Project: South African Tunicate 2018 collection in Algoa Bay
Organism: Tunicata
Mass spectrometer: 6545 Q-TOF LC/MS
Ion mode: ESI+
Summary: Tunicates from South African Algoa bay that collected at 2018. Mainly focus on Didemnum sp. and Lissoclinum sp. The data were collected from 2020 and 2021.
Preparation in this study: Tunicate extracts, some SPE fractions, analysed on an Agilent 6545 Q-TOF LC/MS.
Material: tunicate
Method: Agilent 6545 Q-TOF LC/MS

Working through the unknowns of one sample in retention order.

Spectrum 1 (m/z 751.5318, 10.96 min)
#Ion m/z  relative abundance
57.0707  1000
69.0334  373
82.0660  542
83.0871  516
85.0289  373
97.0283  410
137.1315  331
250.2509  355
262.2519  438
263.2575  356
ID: Small ions: 85.0289 C4H5O2+, 82.0660 C5H8N+, 57.0707 C4H9+. Formula: undetermined. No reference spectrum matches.

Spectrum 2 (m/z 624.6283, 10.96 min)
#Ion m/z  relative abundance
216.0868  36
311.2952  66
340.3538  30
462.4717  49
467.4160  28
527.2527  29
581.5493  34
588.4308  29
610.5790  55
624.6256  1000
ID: Best ion formula, uncertain: C40H82NO3+.

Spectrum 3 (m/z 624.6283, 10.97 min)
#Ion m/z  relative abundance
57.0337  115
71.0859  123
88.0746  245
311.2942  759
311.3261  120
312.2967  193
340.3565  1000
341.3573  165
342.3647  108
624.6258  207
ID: The ion is C40H82NO3+. Class: Fatty Acyls. A better scan would help confirm this. Estimated probability 0.97.
Structure candidates for C40H81NO3 [M+H]+, most likely first: 2-[2-hydroxyethyl(octadecyl)amino]ethyl octadecanoate, CCCCCCCCCCCCCCCCCCN(CCO)CCOC(=O)CCCCCCCCCCCCCCCCC: 21%; other: 79%

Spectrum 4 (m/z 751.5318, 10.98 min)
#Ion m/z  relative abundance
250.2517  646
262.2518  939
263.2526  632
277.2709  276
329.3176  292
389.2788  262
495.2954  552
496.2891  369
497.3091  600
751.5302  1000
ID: Formula: undetermined. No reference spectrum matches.

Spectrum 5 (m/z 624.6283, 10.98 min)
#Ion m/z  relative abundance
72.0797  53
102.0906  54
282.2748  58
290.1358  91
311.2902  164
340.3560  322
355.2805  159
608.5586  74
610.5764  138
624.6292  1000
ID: Peaks explained: 340.3560 C22H46NO+, 102.0906 C5H12NO+. Best ion formula, uncertain: C40H82NO3+.

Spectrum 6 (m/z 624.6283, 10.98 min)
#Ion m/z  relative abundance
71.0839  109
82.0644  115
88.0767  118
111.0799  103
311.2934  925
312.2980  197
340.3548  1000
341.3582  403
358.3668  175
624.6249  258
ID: The ion is C40H82NO3+. A better scan would help confirm this.

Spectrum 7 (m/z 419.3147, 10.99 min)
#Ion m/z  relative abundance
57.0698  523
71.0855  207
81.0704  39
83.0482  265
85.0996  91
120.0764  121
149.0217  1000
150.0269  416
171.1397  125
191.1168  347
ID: Assigned ions: 83.0482 C5H7O+, 71.0855 C5H11+, 57.0698 C4H9+. Likely formula C26H42O4 ([M+H]+, ion C26H43O4+). Some main peaks are unassigned, so the spectrum may be mixed.

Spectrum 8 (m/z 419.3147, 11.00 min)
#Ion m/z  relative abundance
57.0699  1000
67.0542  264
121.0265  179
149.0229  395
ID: Assigned ions: 149.0229 C8H5O3+, 67.0542 C5H7+, 57.0699 C4H9+. Likely formula C26H42O4 ([M+H]+, ion C26H43O4+). Class: Benzene and substituted derivatives. Estimated probability 0.73.
Structure candidates for C26H42O4 [M+H]+, most likely first: Diisononyl phthalate, CC(C)CCCCCCOC(=O)c1ccccc1C(=O)OCCCCCCC(C)C: 26%; Bis(3,5,5-trimethylhexyl) phthalate, CC(CCOC(=O)c1ccccc1C(=O)OCCC(C)CC(C)(C)C)CC(C)(C)C: 13%; CC(C)CCCCCCCOC(=O)c1ccccc1C(=O)OCCCCCC(C)C: 5%; other: 56%

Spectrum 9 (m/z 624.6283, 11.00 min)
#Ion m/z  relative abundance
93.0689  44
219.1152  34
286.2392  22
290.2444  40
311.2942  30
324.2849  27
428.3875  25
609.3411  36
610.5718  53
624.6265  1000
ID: The ion is C40H82NO3+. A better scan would help confirm this.

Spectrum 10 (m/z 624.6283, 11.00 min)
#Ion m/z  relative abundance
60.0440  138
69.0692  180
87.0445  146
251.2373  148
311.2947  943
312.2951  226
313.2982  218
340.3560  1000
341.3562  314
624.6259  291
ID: Fragment formulas: 340.3560 C22H46NO+, 311.2947 C20H39O2+, 251.2373 C17H31O+, 69.0692 C5H9+. Tentatively 2-[2-hydroxyethyl(octadecyl)amino]ethyl octadecanoate, CCCCCCCCCCCCCCCCCCN(CCO)CCOC(=O)CCCCCCCCCCCCCCCCC or a related isomer (C40H81NO3, [M+H]+). Class: Fatty Acyls. Estimated probability 0.63.
Structure candidates for C40H81NO3 [M+H]+, most likely first: 2-[2-hydroxyethyl(octadecyl)amino]ethyl octadecanoate, CCCCCCCCCCCCCCCCCCN(CCO)CCOC(=O)CCCCCCCCCCCCCCCCC: 63%; other: 37%

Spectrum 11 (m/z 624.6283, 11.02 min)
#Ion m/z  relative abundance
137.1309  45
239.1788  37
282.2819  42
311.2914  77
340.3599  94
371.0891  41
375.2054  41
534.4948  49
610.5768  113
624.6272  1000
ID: Best ion formula, uncertain: C40H82NO3+. A better scan would help confirm this.

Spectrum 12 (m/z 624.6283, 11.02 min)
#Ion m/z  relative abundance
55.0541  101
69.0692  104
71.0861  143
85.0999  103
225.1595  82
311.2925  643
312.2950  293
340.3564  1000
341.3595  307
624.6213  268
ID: Tentatively 2-[2-hydroxyethyl(octadecyl)amino]ethyl octadecanoate, CCCCCCCCCCCCCCCCCCN(CCO)CCOC(=O)CCCCCCCCCCCCCCCCC or a related isomer (C40H81NO3, [M+H]+). Class: Fatty Acyls. Estimated probability 0.67.
Structure candidates for C40H81NO3 [M+H]+, most likely first: 2-[2-hydroxyethyl(octadecyl)amino]ethyl octadecanoate, CCCCCCCCCCCCCCCCCCN(CCO)CCOC(=O)CCCCCCCCCCCCCCCCC: 67%; other: 33%

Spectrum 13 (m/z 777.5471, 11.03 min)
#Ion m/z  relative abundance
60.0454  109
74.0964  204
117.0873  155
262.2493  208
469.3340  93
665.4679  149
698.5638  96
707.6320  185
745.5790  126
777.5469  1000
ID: Small ions: 74.0964 C4H12N+. Formula: undetermined. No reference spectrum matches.

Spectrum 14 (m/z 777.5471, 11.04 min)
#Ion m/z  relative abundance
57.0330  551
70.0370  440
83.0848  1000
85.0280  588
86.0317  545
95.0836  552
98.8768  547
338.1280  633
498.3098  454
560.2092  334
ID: Main product ions: 85.0280 C4H5O2+, 83.0848 C6H11+, 57.0330 C3H5O+. Best ion formula, uncertain: C40H77N2O12+. Estimated probability 0.59.

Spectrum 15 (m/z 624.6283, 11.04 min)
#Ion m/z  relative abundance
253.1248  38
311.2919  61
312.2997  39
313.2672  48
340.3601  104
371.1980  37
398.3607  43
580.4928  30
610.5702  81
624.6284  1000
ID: The ion is C40H82NO3+. A better scan would help confirm this.

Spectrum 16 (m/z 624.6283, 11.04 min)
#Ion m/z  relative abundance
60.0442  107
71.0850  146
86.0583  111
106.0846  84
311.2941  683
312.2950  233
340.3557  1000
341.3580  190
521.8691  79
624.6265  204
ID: Peaks explained: 340.3557 C22H46NO+, 311.2941 C20H39O2+, 71.0850 C5H11+, 60.0442 C2H6NO+. Tentatively 2-[2-hydroxyethyl(octadecyl)amino]ethyl octadecanoate, CCCCCCCCCCCCCCCCCCN(CCO)CCOC(=O)CCCCCCCCCCCCCCCCC or a related isomer (C40H81NO3, [M+H]+). Class: Fatty Acyls. Estimated probability 0.66.
Structure candidates for C40H81NO3 [M+H]+, most likely first: 2-[2-hydroxyethyl(octadecyl)amino]ethyl octadecanoate, CCCCCCCCCCCCCCCCCCN(CCO)CCOC(=O)CCCCCCCCCCCCCCCCC: 66%; other: 34%

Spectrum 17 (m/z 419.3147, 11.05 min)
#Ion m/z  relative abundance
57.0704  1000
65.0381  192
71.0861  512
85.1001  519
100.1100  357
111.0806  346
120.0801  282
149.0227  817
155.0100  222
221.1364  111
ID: Small ions: 111.0806 C7H11O+, 71.0861 C5H11+, 57.0704 C4H9+. Formula: undetermined. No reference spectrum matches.

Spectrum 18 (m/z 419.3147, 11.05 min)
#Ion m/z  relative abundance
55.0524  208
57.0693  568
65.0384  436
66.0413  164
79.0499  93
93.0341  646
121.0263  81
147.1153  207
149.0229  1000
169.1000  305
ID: Fragments: 149.0229 C8H5O3+, 93.0341 C6H5O+, 65.0384 C5H5+, 57.0693 C4H9+. Tentatively Diisononyl phthalate, CC(C)CCCCCCOC(=O)c1ccccc1C(=O)OCCCCCCC(C)C or a related isomer (C26H42O4, [M+H]+). Class: Benzene and substituted derivatives. Estimated probability 0.57.
Structure candidates for C26H42O4 [M+H]+, most likely first: Diisononyl phthalate, CC(C)CCCCCCOC(=O)c1ccccc1C(=O)OCCCCCCC(C)C: 57%; CC(C)CCCCCCCOC(=O)c1ccccc1C(=O)OCCCCCC(C)C: 6%; Dinonyl phthalate, CCCCCCCCCOC(=O)c1ccccc1C(=O)OCCCCCCCCC: 5%; Bis(3,5,5-trimethylhexyl) phthalate, CC(CCOC(=O)c1ccccc1C(=O)OCCC(C)CC(C)(C)C)CC(C)(C)C: 5%; CC(C)CCCCCCCCOC(=O)c1ccccc1C(=O)OCCCCC(C)C: 4%; other: 23%

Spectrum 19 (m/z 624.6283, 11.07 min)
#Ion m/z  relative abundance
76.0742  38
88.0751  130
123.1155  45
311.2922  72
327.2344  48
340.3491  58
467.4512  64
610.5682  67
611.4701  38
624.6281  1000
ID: Best ion formula, uncertain: C40H82NO3+.

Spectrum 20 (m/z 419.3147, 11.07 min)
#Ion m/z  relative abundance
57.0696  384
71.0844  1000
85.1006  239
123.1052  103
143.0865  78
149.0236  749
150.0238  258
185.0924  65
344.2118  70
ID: Likely formula C26H42O4 ([M+H]+, ion C26H43O4+). Class: Benzene and substituted derivatives. A better scan would help confirm this. Estimated probability 0.88.
Structure candidates for C26H42O4 [M+H]+, most likely first: Bis(3,5,5-trimethylhexyl) phthalate, CC(CCOC(=O)c1ccccc1C(=O)OCCC(C)CC(C)(C)C)CC(C)(C)C: 12%; Diisononyl phthalate, CC(C)CCCCCCOC(=O)c1ccccc1C(=O)OCCCCCCC(C)C: 11%; CC(C)CCCCCCCOC(=O)c1ccccc1C(=O)OCCCCCC(C)C: 3%; other: 74%

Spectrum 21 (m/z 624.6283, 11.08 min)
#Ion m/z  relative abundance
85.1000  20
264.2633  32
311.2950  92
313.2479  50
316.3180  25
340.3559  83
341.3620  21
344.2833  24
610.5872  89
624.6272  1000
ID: Fragments: 340.3559 C22H46NO+, 311.2950 C20H39O2+. Best ion formula, uncertain: C40H82NO3+.

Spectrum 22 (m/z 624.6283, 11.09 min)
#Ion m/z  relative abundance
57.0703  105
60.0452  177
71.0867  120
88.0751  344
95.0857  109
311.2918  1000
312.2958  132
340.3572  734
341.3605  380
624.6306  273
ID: Fragment formulas: 340.3572 C22H46NO+, 95.0857 C7H11+, 88.0751 C4H10NO+, 60.0452 C2H6NO+, 57.0703 C4H9+. The ion is C40H82NO3+.

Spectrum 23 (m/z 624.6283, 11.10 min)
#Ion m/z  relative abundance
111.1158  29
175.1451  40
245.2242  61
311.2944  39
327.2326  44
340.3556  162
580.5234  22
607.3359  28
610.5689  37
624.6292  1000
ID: Peaks explained: 340.3556 C22H46NO+, 311.2944 C20H39O2+, 111.1158 C8H15+. The ion is C40H82NO3+.

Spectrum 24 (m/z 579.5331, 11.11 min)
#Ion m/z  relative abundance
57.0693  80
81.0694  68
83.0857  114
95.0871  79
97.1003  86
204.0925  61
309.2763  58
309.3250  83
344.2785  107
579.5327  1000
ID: Best ion formula, uncertain: C37H71O4+. A better scan would help confirm this.

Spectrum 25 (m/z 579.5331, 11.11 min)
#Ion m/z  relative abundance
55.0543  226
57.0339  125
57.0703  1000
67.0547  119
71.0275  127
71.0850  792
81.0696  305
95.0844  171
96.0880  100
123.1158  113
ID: Fragments: 81.0696 C6H9+, 71.0850 C5H11+, 67.0547 C5H7+, 57.0703 C4H9+, 57.0339 C3H5O+, 55.0543 C4H7+. Best ion formula, uncertain: C37H71O4+. Estimated probability 0.51.

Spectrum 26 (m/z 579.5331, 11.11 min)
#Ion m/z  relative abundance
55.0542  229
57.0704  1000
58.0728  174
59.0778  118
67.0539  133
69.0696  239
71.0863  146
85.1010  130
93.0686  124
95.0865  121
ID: Likely formula C37H72O5 ([M+H-H2O]+, ion C37H71O4+). Class: Glycerolipids. A better scan would help confirm this. Estimated probability 0.80.

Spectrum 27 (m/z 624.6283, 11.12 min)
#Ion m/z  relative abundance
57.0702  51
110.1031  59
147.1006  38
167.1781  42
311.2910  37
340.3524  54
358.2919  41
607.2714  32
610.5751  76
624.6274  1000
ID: The ion is C40H82NO3+. A better scan would help confirm this.

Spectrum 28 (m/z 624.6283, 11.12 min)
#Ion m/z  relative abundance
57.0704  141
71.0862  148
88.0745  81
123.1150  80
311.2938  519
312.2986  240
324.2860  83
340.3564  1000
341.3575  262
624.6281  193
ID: Tentatively 2-[2-hydroxyethyl(octadecyl)amino]ethyl octadecanoate, CCCCCCCCCCCCCCCCCCN(CCO)CCOC(=O)CCCCCCCCCCCCCCCCC or a related isomer (C40H81NO3, [M+H]+). Class: Fatty Acyls. Estimated probability 0.68.
Structure candidates for C40H81NO3 [M+H]+, most likely first: 2-[2-hydroxyethyl(octadecyl)amino]ethyl octadecanoate, CCCCCCCCCCCCCCCCCCN(CCO)CCOC(=O)CCCCCCCCCCCCCCCCC: 68%; other: 32%

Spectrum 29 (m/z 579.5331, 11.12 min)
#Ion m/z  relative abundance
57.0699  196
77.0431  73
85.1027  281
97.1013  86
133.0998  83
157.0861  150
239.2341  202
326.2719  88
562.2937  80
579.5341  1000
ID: Fragments: 157.0861 C8H13O3+, 57.0699 C4H9+. Best ion formula, uncertain: C37H71O4+.

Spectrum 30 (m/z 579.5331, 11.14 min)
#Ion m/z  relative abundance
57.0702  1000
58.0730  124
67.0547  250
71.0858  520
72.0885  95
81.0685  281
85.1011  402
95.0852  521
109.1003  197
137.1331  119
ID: Fragments: 95.0852 C7H11+, 85.1011 C6H13+, 71.0858 C5H11+, 57.0702 C4H9+. Likely formula C37H72O5 ([M+H-H2O]+, ion C37H71O4+). Class: Glycerolipids. Estimated probability 0.83.

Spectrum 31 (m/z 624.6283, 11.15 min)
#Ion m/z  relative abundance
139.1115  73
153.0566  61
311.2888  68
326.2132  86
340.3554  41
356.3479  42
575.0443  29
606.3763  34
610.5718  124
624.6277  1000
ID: Best ion formula, uncertain: C40H82NO3+. A better scan would help confirm this.

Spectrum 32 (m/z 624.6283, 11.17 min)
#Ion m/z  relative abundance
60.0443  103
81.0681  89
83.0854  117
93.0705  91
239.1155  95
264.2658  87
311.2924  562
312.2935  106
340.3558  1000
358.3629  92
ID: The ion is C40H82NO3+. Class: Fatty Acyls. A better scan would help confirm this. Estimated probability 0.97.
Structure candidates for C40H81NO3 [M+H]+, most likely first: 2-[2-hydroxyethyl(octadecyl)amino]ethyl octadecanoate, CCCCCCCCCCCCCCCCCCN(CCO)CCOC(=O)CCCCCCCCCCCCCCCCC: 21%; other: 79%

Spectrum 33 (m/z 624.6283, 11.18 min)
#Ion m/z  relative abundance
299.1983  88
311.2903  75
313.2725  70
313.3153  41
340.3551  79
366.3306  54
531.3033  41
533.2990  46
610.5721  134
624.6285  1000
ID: Best ion formula, uncertain: C40H82NO3+. A better scan would help confirm this.

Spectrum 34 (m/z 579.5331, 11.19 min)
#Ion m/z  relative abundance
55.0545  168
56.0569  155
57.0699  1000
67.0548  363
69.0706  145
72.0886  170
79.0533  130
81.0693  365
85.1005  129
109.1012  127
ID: Fragments: 81.0693 C6H9+, 79.0533 C6H7+, 69.0706 C5H9+, 67.0548 C5H7+, 57.0699 C4H9+, 55.0545 C4H7+. Best ion formula, uncertain: C37H71O4+. Estimated probability 0.51.
